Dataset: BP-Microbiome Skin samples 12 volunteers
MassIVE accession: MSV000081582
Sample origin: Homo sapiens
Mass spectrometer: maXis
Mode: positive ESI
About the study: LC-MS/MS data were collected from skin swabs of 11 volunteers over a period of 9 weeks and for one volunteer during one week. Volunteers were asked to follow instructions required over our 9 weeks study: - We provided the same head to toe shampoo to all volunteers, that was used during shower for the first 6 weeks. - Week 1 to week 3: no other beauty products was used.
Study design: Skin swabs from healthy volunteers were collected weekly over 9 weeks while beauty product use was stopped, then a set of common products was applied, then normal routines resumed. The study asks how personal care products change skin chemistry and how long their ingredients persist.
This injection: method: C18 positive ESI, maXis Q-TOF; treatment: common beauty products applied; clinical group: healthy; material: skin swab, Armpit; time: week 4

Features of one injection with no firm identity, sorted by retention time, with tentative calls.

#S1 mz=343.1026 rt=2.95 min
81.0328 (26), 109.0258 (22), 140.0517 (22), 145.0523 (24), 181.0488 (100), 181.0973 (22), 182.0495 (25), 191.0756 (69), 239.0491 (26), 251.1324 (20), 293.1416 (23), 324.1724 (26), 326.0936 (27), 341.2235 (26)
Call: Tentative composition C15H19O9+. A better scan would help confirm this. Much of the strong signal is not assigned to this ion.

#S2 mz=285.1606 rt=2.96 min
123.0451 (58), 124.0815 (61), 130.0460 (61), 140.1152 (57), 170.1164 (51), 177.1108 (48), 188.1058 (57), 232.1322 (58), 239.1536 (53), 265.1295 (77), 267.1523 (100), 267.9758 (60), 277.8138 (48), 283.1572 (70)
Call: Tentative composition C17H21N2O2+. Much of the strong signal is not assigned to this ion.

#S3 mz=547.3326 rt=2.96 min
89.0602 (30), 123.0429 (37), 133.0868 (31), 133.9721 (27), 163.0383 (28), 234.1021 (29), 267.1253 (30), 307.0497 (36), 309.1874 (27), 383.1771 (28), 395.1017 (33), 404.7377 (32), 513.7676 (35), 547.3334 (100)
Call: Tentative composition C24H51O13+. A better scan would help confirm this. Much of the strong signal is not assigned to this ion.

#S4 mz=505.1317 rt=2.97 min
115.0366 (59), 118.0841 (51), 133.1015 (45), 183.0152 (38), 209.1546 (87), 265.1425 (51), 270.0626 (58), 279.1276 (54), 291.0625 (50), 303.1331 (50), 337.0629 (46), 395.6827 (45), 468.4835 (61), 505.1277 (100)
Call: Tentative composition C22H26NaO12+. Another ion of the same compound would help confirm this.

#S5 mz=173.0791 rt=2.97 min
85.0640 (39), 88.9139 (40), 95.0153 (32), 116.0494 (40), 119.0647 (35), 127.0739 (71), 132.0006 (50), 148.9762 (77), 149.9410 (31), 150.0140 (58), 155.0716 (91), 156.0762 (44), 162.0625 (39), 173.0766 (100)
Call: Mass differences fit CH2O2 to 127.0739.

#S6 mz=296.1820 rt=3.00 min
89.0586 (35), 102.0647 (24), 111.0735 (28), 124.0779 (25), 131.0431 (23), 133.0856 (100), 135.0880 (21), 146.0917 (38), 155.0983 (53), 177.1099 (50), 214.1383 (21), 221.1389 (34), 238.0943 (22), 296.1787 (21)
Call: Low-mass fragments fit 102.0647 C3H8N3O+, 89.0586 C4H9O2+. Possible markers: 89.0586 (polyethylene glycol unit).

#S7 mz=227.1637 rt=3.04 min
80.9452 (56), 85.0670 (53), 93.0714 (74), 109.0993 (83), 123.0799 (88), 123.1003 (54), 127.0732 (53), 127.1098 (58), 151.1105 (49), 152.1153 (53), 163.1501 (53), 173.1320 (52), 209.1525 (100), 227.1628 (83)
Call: Tentative composition C13H23O3+. Much of the strong signal is not assigned to this ion.

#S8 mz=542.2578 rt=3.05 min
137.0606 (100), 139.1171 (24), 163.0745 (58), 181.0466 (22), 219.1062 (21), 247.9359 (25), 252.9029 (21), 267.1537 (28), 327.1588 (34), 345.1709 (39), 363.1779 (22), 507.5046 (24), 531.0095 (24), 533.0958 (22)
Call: Composition C26H40NO11+; not identified further. A better scan would help confirm this. Much of the strong signal is not assigned to this ion.

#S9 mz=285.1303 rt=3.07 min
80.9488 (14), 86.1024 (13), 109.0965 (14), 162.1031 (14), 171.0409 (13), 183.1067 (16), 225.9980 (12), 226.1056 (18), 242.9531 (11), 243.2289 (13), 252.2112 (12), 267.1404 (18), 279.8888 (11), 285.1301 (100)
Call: Composition C12H22NaO6+; not identified further. Another ion of the same compound would help confirm this.

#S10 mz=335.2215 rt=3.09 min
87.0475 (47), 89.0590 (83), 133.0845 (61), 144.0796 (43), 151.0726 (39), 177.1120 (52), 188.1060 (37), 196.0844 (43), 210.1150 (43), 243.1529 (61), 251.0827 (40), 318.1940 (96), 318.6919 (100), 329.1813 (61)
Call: Tentative composition C20H31O4+. A better scan would help confirm this. Much of the strong signal is not assigned to this ion.

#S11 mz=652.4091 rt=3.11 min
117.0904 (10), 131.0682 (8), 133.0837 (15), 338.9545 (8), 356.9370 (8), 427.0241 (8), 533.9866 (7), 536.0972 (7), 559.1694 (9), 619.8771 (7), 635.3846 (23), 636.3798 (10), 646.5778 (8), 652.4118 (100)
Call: Tentative composition C28H62NO15+.

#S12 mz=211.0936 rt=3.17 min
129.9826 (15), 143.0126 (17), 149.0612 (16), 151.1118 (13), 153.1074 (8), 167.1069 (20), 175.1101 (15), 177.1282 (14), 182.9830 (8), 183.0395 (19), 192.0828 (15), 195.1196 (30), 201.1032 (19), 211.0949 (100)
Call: Composition C9H16NaO4+; not identified further. Another ion of the same compound would help confirm this. Much of the strong signal is not assigned to this ion.

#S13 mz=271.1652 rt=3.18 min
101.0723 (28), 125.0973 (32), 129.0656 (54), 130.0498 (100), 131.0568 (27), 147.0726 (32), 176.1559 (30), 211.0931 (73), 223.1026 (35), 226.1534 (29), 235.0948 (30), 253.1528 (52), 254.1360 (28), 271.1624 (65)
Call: Likely formula C13H22N2O4 ([M+H]+, ion C13H23N2O4+). Class: Carboxylic acids and derivatives. Confidence 0.85.
Peak formulas, by exact mass: 101.0723 = C4H9N2O+; 125.0973 = C8H13O+; 129.0656 = C5H9N2O2+; 130.0498 = C5H8NO3+; 253.1528 = C13H21N2O3+ (loss of H2O); 271.1624 = C13H23N2O4+ (precursor)

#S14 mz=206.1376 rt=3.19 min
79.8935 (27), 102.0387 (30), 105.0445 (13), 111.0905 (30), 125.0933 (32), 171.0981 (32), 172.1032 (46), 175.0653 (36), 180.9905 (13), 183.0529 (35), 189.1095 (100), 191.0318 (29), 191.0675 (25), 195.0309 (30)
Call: Composition C9H20NO4+; not identified further. A better scan would help confirm this. Much of the strong signal is not assigned to this ion.

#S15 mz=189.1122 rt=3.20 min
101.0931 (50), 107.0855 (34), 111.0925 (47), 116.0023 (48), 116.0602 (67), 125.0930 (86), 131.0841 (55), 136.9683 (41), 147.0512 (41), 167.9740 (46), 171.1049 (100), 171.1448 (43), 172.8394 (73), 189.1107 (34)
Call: Composition C9H17O4+; not identified further. A better scan would help confirm this. Much of the strong signal is not assigned to this ion.

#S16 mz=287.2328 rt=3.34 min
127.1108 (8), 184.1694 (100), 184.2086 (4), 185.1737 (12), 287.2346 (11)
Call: Likely carboxymethyl-dimethyl-[3-(octanoylamino)propyl]azanium, CCCCCCCC(=O)NCCC[N+](C)(C)CC(=O)[O-] (C15H30N2O3, [M+H]+). A better scan would help confirm this. Confidence 0.72.
Candidates for C15H30N2O3 [M+H]+, with the chance of each: carboxymethyl-dimethyl-[3-(octanoylamino)propyl]azanium, CCCCCCCC(=O)NCCC[N+](C)(C)CC(=O)[O-]: 0.72; not listed: 0.28
Peak formulas, by exact mass: 127.1108 = C8H15O+ (*C(=O)CCCCCCC); 184.1694 = C11H22NO+ (*CCCNC(=O)CCCCCCC); 287.2346 = C15H31N2O3+ (precursor)

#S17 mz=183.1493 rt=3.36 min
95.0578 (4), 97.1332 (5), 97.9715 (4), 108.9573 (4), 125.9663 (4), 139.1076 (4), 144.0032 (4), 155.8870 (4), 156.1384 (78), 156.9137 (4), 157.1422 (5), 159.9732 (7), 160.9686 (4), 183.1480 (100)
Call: Likely formula C10H18N2O ([M+H]+, ion C10H19N2O+). A better scan would help confirm this. Confidence 0.86.
Peak formulas, by exact mass: 156.1384 = C9H18NO+ (loss of HCN); 183.1480 = C10H19N2O+ (precursor)

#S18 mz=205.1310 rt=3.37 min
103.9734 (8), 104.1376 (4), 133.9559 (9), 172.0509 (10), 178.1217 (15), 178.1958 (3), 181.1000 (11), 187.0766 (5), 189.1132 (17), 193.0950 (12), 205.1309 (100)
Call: Tentative composition C10H18N2NaO+. A better scan would help confirm this.

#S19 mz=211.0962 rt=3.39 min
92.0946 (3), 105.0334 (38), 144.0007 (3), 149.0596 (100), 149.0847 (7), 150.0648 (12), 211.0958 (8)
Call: Likely 2-(2-Hydroxyethoxy)ethyl benzoate, O=C(OCCOCCO)c1ccccc1 (C11H14O4, [M+H]+). Class: Benzene and substituted derivatives. A better scan would help confirm this. Confidence 0.77.
Candidates for C11H14O4 [M+H]+, with the chance of each: 2-(2-Hydroxyethoxy)ethyl benzoate, O=C(OCCOCCO)c1ccccc1: 0.77; not listed: 0.23
Peak formulas, by exact mass: 105.0334 = C7H5O+ benzoyl; 149.0596 = C9H9O2+ (*CCOC(=O)c1ccccc1); 211.0958 = C11H15O4+ (precursor)

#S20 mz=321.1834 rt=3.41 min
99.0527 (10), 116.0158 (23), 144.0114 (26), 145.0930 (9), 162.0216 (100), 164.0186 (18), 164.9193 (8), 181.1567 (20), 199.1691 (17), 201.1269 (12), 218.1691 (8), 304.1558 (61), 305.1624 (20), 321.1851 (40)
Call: Mass differences fit NH3 to 304.1558. Ranked ion formulas (unconfirmed): C14H29N2O4S+ 0.57. Assuming C14H29N2O4S+: fragments: 304.1558 C14H26NO4S+, 199.1691 C12H23O2+, 162.0216 C5H8NO3S+, 144.0114 C5H6NO2S+, 116.0158 C4H6NOS+.

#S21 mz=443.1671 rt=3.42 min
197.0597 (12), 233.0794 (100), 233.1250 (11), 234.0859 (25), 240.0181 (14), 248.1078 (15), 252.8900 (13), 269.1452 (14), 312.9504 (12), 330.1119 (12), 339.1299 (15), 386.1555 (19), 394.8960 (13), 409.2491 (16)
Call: Tentative composition C22H28NaO8+. Another ion of the same compound would help confirm this. Much of the strong signal is not assigned to this ion.

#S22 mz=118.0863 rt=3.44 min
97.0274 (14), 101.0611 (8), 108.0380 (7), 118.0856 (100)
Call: Composition C5H12NO2+; not identified further.

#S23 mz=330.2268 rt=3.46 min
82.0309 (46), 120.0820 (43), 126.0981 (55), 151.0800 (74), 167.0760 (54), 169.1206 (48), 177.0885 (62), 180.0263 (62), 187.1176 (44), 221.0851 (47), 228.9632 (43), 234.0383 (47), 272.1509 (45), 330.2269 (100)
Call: Tentative composition C17H32NO5+. A better scan would help confirm this. Much of the strong signal is not assigned to this ion.

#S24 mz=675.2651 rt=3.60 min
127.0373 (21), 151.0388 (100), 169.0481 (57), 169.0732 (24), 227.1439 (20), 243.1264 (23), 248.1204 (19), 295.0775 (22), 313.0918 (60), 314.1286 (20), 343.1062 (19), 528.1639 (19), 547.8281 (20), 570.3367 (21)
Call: Tentative composition C34H43O14+. Confidence 0.81.
Candidates for C34H42O14 [M+H]+, with the chance of each: COc1cc(CC(CO)C(CO)Cc2ccc(OC3OC(COC(=O)c4ccc(O)c(OC)c4)C(O)C(O)C3O)c(OC)c2)ccc1O: 0.13; not listed: 0.87
Peak formulas, by exact mass: 151.0388 = C8H7O3+; 169.0481 = C8H9O4+; 227.1439 = C16H19O+; 295.0775 = C21H11O2+; 313.0918 = C14H17O8+

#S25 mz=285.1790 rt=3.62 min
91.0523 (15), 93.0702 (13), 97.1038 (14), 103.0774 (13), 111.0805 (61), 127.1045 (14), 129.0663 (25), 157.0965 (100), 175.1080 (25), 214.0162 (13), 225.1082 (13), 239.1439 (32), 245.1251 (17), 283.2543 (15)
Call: Composition C14H25N2O4+; not identified further. A better scan would help confirm this.

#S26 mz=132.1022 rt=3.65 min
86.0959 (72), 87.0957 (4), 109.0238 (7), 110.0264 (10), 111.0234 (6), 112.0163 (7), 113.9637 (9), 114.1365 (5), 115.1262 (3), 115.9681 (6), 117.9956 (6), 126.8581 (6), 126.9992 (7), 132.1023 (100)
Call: [M+H]+ of C6H13NO2; a weak lead is Leucine, CC(C)CC(N)C(=O)O or something close to it. A better scan would help confirm this. Confidence 0.59.
Candidates for C6H13NO2 [M+H]+, with the chance of each: Leucine, CC(C)CC(N)C(=O)O: 0.59; Isoleucine, CCC(C)C(N)C(=O)O: 0.05; not listed: 0.36
Peak formulas, by exact mass: 86.0959 = C5H12N+ (loss of CH2O2); 132.1023 = C6H14NO2+ (precursor)

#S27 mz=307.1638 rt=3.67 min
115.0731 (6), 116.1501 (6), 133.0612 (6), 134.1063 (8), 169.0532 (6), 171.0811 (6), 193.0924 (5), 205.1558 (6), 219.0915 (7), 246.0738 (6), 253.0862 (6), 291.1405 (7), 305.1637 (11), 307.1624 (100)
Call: Tentative composition C14H24N2NaO4+. Another ion of the same compound would help confirm this.

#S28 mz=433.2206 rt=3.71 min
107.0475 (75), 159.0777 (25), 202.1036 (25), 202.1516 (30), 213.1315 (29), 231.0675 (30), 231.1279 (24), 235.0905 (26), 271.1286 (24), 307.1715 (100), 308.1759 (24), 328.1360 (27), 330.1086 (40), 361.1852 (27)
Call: Tentative composition C24H33O7+. A better scan would help confirm this. Much of the strong signal is not assigned to this ion.

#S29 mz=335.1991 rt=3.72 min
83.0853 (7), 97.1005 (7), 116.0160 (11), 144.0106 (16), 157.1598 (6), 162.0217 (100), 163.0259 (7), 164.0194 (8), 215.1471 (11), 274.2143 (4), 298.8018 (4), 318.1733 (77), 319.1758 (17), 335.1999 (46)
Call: Tentative composition C15H31N2O4S+. Confidence 0.53.
Peak formulas, by exact mass: 83.0853 = C6H11+; 97.1005 = C7H13+; 116.0160 = C4H6NOS+; 144.0106 = C5H6NO2S+; 157.1598 = C10H21O+; 162.0217 = C5H8NO3S+; 215.1471 = C12H23OS+; 318.1733 = C15H28NO4S+ (loss of NH3); 335.1999 = C15H31N2O4S+ (precursor)
